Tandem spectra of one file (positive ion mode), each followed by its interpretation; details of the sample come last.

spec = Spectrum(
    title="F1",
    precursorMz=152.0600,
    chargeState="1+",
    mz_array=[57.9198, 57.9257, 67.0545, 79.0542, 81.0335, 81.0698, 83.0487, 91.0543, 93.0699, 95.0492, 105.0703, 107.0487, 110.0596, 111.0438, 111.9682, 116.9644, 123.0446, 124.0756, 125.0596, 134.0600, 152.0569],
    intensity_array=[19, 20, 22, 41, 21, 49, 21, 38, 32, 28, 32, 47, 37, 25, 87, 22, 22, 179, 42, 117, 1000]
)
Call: By mass alone: 123.0446 C7H7O2+, 95.0492 C6H7O+, 91.0543 C7H7+, 81.0335 C5H5O+, 79.0542 C6H7+. Formula: undetermined. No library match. RT = 55 s

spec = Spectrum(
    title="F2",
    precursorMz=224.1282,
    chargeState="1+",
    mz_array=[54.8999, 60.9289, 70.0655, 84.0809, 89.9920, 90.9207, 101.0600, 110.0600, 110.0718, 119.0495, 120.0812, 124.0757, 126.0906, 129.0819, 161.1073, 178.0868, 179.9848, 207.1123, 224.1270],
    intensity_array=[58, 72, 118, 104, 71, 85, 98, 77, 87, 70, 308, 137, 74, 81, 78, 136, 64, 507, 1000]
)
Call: Ion formula probably C12H18NO3+. A better scan would help confirm this. RT = 55 s.
Assigned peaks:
  224.1270 C12H18NO3+ precursor
  178.0868 C10H12NO2+ (loss of C2H6O)
  126.0906 C7H12NO+ (loss of C5H6O2)
  124.0757 C7H10NO+
  120.0812 C8H10N+
  119.0495 C8H7O+
  110.0600 C6H8NO+
  101.0600 C5H9O2+
  84.0809 C5H10N+
  70.0655 C4H8N+

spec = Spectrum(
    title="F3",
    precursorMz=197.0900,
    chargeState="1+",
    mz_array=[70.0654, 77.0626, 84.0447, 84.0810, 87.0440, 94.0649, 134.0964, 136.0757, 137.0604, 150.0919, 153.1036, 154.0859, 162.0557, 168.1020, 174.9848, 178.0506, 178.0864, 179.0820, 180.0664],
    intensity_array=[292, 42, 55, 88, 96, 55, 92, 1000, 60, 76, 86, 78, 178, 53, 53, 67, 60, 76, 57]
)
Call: By mass alone: 154.0859 C8H12NO2+, 94.0649 C6H8N+, 87.0440 C4H7O2+, 84.0810 C5H10N+, 84.0447 C4H6NO+, 70.0654 C4H8N+. Formula: undetermined. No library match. RT = 56 s

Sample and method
Sample origin: Mus musculus
Acquired on: Q Exactive
Preparation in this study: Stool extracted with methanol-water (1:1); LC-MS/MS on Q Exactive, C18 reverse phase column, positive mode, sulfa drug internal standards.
Sample: sleep: sleep deprivation; strain: C57BL/6N; method: C18 reverse phase, positive mode, Q Exactive; time: pre sleep deprivation; material: stool; extract: methanol-water (1:1); treatment: MV; latitude and longitude as deposited: 42.06 N, 87.67 W
Dataset: ONR Primary - Stool
